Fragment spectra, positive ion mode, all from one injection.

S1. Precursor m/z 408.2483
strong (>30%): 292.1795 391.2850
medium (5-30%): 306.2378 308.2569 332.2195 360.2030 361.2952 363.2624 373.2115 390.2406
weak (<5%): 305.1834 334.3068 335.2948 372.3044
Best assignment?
Precursor loses H2O to 390.2406, H2O + NH3 to 373.2115. No formula scored well. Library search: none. RT = 413 s

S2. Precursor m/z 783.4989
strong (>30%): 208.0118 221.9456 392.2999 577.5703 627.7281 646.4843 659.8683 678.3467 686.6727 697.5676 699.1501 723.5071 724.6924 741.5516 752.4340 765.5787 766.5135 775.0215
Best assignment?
Ion formula probably C44H72NaO10+. Much of the strong signal is not assigned to this ion. RT = 654 s

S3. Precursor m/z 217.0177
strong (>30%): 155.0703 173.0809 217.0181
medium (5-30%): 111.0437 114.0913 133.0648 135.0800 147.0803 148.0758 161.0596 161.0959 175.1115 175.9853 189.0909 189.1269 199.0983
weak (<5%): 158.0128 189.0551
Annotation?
No formula scored well. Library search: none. RT = 600 s

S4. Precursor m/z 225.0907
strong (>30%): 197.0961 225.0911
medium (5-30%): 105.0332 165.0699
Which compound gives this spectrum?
Tentatively methyl 2-hydroxy-2,2-diphenylacetate, COC(=O)C(O)(c1ccccc1)c1ccccc1 (C15H14O3, [M+H-H2O]+). Confidence 0.69. RT = 530 s.
Ranked candidates for C15H14O3 [M+H-H2O]+: methyl 2-hydroxy-2,2-diphenylacetate, COC(=O)C(O)(c1ccccc1)c1ccccc1 (69%); none of these (31%)
Assigned peaks: m/z 225.0911 C15H13O2+ (precursor); m/z 197.0961 C14H13O+ (CO lost); m/z 165.0699 C13H9+ (C2H4O2 lost); m/z 105.0332 C7H5O+

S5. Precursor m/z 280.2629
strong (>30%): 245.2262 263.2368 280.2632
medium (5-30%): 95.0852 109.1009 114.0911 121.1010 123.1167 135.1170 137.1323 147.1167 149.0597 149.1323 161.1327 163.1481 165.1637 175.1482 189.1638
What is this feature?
Likely the lipid FA 18:2 amide (C18H33NO, [M+H]+). Confidence 0.76. RT = 555 s.
Assigned peaks: m/z 280.2632 C18H34NO+ (precursor); m/z 263.2368 C18H31O+ (NH3 lost); m/z 245.2262 C18H29+ (H2O + NH3 lost); m/z 165.1637 C12H21+; m/z 163.1481 C12H19+; m/z 149.1323 C11H17+; m/z 147.1167 C11H15+; m/z 137.1323 C10H17+; m/z 135.1170 C10H15+; m/z 123.1167 C9H15+; m/z 121.1010 C9H13+; m/z 114.0911 C6H12NO+; m/z 109.1009 C8H13+; m/z 95.0852 C7H11+

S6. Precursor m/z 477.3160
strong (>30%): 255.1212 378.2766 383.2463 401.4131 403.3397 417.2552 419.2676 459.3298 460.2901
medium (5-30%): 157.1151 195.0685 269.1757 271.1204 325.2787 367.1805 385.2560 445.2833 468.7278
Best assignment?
Precursor loses NH3 to 460.2901. No formula scored well. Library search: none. RT = 321 s

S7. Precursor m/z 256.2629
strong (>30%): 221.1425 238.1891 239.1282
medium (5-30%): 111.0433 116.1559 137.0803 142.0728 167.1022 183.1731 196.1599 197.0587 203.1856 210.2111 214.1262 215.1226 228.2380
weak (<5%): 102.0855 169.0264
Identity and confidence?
Ion formula probably C16H34NO+. Much of the strong signal is not assigned to this ion. RT = 566 s

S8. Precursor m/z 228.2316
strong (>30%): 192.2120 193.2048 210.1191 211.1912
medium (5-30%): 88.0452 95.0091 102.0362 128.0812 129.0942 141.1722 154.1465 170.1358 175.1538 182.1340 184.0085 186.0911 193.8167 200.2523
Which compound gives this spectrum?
Ion formula probably C14H30NO+. Much of the strong signal is not assigned to this ion. RT = 565 s

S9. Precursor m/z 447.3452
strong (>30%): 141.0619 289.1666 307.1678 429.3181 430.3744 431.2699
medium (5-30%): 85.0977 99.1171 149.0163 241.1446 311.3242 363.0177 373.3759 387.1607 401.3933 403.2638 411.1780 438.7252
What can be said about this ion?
Ion formula probably C28H47O4+. Much of the strong signal is not assigned to this ion. RT = 600 s

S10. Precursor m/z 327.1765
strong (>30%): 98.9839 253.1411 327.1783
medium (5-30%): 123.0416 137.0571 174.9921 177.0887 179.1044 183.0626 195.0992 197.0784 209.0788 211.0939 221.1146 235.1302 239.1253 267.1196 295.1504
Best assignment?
Precursor loses CH4O to 295.1504. Ranked ion formulas (unconfirmed): C15H28NaO6+ 0.09. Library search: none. RT = 341 s

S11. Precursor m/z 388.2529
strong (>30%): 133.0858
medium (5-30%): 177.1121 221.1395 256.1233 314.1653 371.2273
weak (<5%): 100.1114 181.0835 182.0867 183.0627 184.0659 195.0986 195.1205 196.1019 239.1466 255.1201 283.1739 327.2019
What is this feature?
[M+NH4]+ of C16H34O9, probably Octaethylene glycol, OCCOCCOCCOCCOCCOCCOCCOCCO. Class: Organooxygen compounds. Confidence 0.90. RT = 237 s.
Ranked candidates for C16H34O9 [M+NH4]+: Octaethylene glycol, OCCOCCOCCOCCOCCOCCOCCOCCO (90%); none of these (10%)
Assigned peaks: m/z 371.2273 C16H35O9+ (NH3 lost); m/z 327.2019 C14H31O8+ (*OCCOCCOCCOCCOCCOCCOCCO); m/z 177.1121 C8H17O4+ (*CCOCCOCCOCCO); m/z 133.0858 C6H13O3+ (*CCOCCOCCO)

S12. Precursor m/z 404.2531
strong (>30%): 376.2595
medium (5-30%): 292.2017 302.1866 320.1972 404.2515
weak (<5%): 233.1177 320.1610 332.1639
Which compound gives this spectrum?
Ion formula probably C22H34N3O4+. Confidence 0.83. RT = 596 s.
Assigned peaks: m/z 404.2515 C22H34N3O4+ (precursor); m/z 376.2595 C21H34N3O3+ (CO lost); m/z 320.1972 C17H26N3O3+ (C5H8O lost); m/z 302.1866 C17H24N3O2+; m/z 292.2017 C16H26N3O2+

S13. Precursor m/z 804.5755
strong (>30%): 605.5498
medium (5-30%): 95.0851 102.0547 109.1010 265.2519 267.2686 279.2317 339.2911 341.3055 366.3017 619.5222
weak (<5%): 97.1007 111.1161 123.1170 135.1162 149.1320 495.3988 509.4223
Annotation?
Fragments with one fitting formula: 109.1010 C8H13+, 102.0547 C4H8NO2+, 95.0851 C7H11+. No formula scored well. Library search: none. RT = 343 s

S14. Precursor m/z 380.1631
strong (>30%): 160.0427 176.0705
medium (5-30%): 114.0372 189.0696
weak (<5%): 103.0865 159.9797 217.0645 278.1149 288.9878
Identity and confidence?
Ion formula probably C18H26N3O4S+. A better scan would help confirm this. Confidence 0.67. RT = 168 s.
Assigned peaks: m/z 176.0705 C10H10NO2+; m/z 160.0427 C6H10NO2S+; m/z 114.0372 C5H8NS+

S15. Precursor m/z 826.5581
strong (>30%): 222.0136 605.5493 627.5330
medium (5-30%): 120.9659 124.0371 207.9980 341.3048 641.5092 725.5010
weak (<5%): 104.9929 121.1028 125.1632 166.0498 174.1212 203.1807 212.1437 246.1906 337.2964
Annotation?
Ion formula probably C43H82NNaO10P+. Confidence 0.66. RT = 582 s.
Ranked candidates for C43H82NO10P [M+Na]+: CCCCCCCCC=CCCCCCCCC(=O)OC(COC(=O)CCCCCCCCCCCCCCCCC)COP(=O)(O)OCCNCC(=O)O (7%); PT(18:0/18:1(9Z)), CCCCCCCCC=CCCCCCCCC(=O)OC(COC(=O)CCCCCCCCCCCCCCCCC)COP(=O)(O)OC(C)C(N)C(=O)O (6%); none of these (87%)
Assigned peaks: m/z 341.3048 C21H41O3+; m/z 222.0136 C4H10NNaO6P+; m/z 207.9980 C3H8NNaO6P+; m/z 124.0371 C4H7NNaO2+

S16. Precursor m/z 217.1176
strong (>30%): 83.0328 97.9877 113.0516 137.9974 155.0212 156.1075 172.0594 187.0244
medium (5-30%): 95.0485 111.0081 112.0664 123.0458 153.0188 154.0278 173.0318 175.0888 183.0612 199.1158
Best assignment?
Ion formula probably C9H17N2O4+. Much of the strong signal is not assigned to this ion. RT = 245 s

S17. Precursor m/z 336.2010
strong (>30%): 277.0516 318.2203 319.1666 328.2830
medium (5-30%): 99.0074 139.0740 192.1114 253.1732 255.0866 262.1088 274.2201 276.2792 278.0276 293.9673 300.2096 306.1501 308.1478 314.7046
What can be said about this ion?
Fragments with one fitting formula: 99.0074 C4H3O3+. No formula scored well. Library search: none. RT = 307 s

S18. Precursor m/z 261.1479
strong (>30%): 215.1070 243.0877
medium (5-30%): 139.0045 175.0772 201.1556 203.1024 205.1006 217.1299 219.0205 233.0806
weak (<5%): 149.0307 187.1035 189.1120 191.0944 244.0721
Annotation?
Ion formula probably C16H21O3+. Much of the strong signal is not assigned to this ion. RT = 581 s

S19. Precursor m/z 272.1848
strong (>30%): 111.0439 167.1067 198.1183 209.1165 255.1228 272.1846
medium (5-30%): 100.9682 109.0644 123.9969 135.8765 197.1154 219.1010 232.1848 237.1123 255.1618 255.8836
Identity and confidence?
Ion formula probably C14H26NO4+. RT = 274 s

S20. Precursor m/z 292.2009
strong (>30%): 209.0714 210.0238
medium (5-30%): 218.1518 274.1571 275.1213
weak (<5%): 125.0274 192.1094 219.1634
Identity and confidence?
Ion formula C16H26N3O2+; adduct and structure open. A better scan would help confirm this. Much of the strong signal is not assigned to this ion. RT = 498 s

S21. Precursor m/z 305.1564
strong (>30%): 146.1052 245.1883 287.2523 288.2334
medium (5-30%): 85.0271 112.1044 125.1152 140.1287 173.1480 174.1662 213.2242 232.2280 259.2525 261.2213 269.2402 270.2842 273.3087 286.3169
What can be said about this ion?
Ion formula C12H26NaO7+; adduct and structure open. Another ion of the same compound would help confirm this. RT = 231 s

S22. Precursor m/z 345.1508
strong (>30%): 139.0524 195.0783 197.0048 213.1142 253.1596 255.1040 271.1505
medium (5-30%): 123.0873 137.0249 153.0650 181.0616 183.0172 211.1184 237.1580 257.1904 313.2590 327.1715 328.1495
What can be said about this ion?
Ion formula probably C14H26NaO8+. A better scan would help confirm this. RT = 272 s

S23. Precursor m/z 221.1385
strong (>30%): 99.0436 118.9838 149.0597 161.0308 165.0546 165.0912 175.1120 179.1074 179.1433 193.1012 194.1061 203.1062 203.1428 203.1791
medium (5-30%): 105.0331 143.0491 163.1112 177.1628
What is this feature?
No formula scored well. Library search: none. RT = 491 s

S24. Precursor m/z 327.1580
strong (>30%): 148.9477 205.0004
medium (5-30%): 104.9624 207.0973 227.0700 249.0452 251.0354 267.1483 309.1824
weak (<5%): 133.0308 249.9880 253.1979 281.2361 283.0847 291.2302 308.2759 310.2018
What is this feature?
Ion formula C20H23O4+; adduct and structure open. A better scan would help confirm this. Much of the strong signal is not assigned to this ion. RT = 590 s

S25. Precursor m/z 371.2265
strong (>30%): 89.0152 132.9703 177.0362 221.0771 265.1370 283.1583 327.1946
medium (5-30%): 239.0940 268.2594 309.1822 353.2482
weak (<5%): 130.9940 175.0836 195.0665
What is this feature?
Ion formula probably C16H35O9+. Another ion of the same compound would help confirm this. Much of the strong signal is not assigned to this ion. RT = 185 s

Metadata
Source: Homo sapiens
Instrument: LTQ Orbitrap Velos
Treatment: MERS-CoV expressing RFP infection
Method: lipidomics, positive mode
Time: 0 hours
Material: Calu-3 2B4 cells
Project: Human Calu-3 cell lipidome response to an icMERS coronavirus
